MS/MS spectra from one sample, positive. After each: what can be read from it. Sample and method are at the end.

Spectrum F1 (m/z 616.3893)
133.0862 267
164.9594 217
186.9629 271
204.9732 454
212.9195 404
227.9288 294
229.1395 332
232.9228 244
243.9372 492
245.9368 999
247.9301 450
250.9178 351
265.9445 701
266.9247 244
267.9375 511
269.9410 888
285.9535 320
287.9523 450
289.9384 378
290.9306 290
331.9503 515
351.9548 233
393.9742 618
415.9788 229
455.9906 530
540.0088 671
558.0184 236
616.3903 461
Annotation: Best ion formula, uncertain: C28H58NO13+. A better scan would help confirm this. Much of the strong signal is not assigned to this ion. Retention 251 s.

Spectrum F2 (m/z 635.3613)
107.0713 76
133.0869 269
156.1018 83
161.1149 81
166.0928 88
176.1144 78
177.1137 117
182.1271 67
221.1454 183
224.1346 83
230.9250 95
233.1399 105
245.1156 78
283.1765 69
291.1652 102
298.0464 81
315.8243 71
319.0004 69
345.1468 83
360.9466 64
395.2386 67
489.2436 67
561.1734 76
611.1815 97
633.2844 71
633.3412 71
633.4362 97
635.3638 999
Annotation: Best ion formula, uncertain: C29H56NaO13+. This ion alone may not settle the call. Retention 254 s.

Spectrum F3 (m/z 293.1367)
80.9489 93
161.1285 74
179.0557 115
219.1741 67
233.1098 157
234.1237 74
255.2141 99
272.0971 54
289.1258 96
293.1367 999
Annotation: Best ion formula, uncertain: C14H22NaO5+. A better scan would help confirm this. Retention 255 s.

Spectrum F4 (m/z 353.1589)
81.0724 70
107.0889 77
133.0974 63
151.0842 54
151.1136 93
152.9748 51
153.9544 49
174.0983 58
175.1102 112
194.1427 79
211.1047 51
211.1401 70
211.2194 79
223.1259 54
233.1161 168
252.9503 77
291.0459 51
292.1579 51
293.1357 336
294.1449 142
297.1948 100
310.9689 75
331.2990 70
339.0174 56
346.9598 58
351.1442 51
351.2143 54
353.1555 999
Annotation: Best ion formula, uncertain: C16H26NaO7+. A better scan would help confirm this. Retention 256 s.

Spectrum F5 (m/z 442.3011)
83.0399 80
89.0616 60
98.9753 47
103.0358 70
116.0621 57
117.0914 87 C6H13O2+
143.0734 137
143.1057 999 C8H15O2+
144.1128 127
186.9621 52
240.1554 87
273.1930 107
275.2056 80
280.1463 62
285.0796 92
293.1641 85
346.7860 55
369.2281 60
376.1703 57
380.1624 50
381.1493 62
394.1997 80
425.2769 298
426.2796 209
440.2786 55
440.3144 50
440.4215 77
442.2969 326 C20H44NO9+ (precursor)
Annotation: Best ion formula, uncertain: C20H44NO9+. This ion alone may not settle the call. Retention 256 s.

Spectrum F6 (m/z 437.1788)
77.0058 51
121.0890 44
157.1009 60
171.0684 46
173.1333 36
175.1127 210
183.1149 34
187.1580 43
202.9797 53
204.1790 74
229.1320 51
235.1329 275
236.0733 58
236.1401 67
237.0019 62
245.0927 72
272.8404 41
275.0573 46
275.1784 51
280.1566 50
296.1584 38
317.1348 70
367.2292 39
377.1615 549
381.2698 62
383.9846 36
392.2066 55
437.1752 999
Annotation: The ion is C20H30NaO9+. A better scan would help confirm this. Retention 257 s.

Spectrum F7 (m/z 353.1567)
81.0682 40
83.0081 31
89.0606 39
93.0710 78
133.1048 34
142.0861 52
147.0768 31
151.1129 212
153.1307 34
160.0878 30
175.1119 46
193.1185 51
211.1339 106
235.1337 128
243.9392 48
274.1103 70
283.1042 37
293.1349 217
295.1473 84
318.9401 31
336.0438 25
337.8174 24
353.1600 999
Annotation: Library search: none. Formula: undetermined. Precursor loses C2H4O2 to 293.1349. Low-mass fragments fit 89.0606 C4H9O2+. Retention 258 s.

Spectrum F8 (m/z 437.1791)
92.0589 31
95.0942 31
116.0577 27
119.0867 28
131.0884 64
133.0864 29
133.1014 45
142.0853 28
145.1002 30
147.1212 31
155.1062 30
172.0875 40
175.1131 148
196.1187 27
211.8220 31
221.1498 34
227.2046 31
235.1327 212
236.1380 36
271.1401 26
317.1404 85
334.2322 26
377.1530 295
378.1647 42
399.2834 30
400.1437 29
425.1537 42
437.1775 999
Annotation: The ion is C20H30NaO9+. A better scan would help confirm this. Retention 259 s.

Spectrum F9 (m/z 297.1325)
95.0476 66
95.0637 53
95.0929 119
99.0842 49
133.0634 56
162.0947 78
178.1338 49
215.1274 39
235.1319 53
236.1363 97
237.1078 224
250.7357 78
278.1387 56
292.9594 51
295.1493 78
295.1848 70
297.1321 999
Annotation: The ion is C13H22NaO6+. A better scan would help confirm this. Retention 259 s.

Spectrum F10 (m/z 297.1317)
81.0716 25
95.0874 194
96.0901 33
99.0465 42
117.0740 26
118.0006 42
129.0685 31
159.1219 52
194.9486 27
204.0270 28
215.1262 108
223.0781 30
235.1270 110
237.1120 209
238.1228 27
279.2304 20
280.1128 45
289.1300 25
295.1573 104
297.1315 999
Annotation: The ion is C13H22NaO6+. A better scan would help confirm this. Retention 260 s.

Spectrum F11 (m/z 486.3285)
89.0623 45
95.0878 60
115.0781 64
121.0659 52
123.1179 52
133.0890 45
143.1069 999 C8H15O2+
144.1103 43
175.1207 64
177.1191 80
207.1003 64 C12H15O3+
221.1416 88
259.1089 58
293.1000 49
305.1649 77
319.2133 67
352.8382 49
355.2704 43
368.9583 73
391.1767 56
417.2599 62
422.0899 75
465.0093 54
469.2986 273 C22H45O10+ (loss of NH3)
470.2839 49
482.8656 56
484.7328 54
486.3279 236 C22H48NO10+ (precursor)
Annotation: Best ion formula, uncertain: C22H48NO10+. This ion alone may not settle the call. Retention 260 s.

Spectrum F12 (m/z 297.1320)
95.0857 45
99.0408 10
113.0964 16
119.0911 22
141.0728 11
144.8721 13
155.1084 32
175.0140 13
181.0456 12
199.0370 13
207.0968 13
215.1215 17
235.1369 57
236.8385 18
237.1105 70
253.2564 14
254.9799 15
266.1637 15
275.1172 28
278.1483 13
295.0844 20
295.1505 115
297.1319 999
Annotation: The ion is C13H22NaO6+. A better scan would help confirm this. Retention 260 s.

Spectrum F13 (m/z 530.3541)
89.0599 139 C4H9O2+
123.1163 48 C9H15+
131.0704 41 C6H11O3+
133.0874 53
142.1154 55
142.9983 58
143.1070 999 C8H15O2+
144.0770 62
144.1114 108
167.0932 43
177.1120 84 C8H17O4+
240.1262 50
249.0827 46
343.1595 69 C13H27O10+ (loss of C11H25NO)
395.9717 72
400.0963 46
475.0528 53
504.0111 51
506.0532 45
513.2808 79
513.3281 134 C24H49O11+ (loss of NH3)
517.5610 41
526.0338 46
527.2101 58
530.3469 486 C24H52NO11+ (precursor)
Annotation: Tentatively CCCCCC(=O)OCCOCCOCCOCCOCCOCCOCCOCCOCCO (C24H48O11, [M+NH4]+). A better scan would help confirm this. Retention 261 s.
Chance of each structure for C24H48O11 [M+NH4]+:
  CCCCCC(=O)OCCOCCOCCOCCOCCOCCOCCOCCOCCO 0.63
  not listed 0.37

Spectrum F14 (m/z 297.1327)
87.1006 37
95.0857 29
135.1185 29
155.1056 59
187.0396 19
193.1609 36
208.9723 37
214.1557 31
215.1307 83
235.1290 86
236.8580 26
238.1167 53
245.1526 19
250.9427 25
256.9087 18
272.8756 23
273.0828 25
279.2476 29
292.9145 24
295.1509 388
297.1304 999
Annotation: Best ion formula, uncertain: C13H22NaO6+. A better scan would help confirm this. Retention 262 s.

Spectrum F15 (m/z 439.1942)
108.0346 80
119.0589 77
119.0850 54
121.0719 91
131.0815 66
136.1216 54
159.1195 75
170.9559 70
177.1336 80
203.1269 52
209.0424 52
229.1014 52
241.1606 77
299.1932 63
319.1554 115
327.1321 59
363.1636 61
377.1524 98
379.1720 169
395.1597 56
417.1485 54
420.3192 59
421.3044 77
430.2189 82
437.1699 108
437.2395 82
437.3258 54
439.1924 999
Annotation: Best ion formula, uncertain: C20H32NaO9+. A better scan would help confirm this. Retention 262 s.

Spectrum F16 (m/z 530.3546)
89.0577 46
102.0724 71
124.0788 47
133.0879 130
134.0914 46
143.1067 999 C8H15O2+
144.1128 113
177.1159 50
206.9487 41
207.0092 43
227.1035 47
513.3290 184 C24H49O11+ (loss of NH3)
513.3986 47
514.3591 53
530.3524 259 C24H52NO11+ (precursor)
Annotation: Likely formula C24H48O11 ([M+NH4]+, ion C24H52NO11+). Likely class: Fatty Acyls. A better scan would help confirm this. Retention 262 s.
Chance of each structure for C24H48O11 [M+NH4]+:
  CCCCCC(=O)OCCOCCOCCOCCOCCOCCOCCOCCOCCO 0.39
  CCC(C)CC(=O)OCCOCCOCCOCCOCCOCCOCCOCCOCCO (in silico) 0.06
  not listed 0.55

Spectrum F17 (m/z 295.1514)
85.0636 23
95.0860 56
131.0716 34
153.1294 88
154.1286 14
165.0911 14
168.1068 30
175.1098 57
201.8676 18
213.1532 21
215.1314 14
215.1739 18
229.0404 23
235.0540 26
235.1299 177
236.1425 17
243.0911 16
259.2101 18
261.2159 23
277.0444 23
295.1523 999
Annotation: Best ion formula, uncertain: C14H24NaO5+. Retention 264 s.

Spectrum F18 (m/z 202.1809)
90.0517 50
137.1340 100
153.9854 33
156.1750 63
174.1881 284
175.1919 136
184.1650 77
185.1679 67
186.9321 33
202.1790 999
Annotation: The ion is C11H24NO2+. A better scan would help confirm this. Retention 264 s.

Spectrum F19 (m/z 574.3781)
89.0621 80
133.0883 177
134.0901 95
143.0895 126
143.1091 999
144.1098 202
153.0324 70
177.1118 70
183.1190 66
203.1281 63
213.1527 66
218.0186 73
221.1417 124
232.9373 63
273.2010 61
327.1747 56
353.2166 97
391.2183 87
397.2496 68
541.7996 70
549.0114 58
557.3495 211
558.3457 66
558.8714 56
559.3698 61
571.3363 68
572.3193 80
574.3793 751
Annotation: Best ion formula, uncertain: C26H56NO12+. Much of the strong signal is not assigned to this ion. Retention 264 s.

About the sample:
Organism: Homo sapiens
Instrument: maXis
Study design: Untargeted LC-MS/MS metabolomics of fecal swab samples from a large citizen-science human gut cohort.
Clinical group: healthy
Material: feces
Extract: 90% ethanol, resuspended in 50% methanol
Project: AmericanGut3K dataset
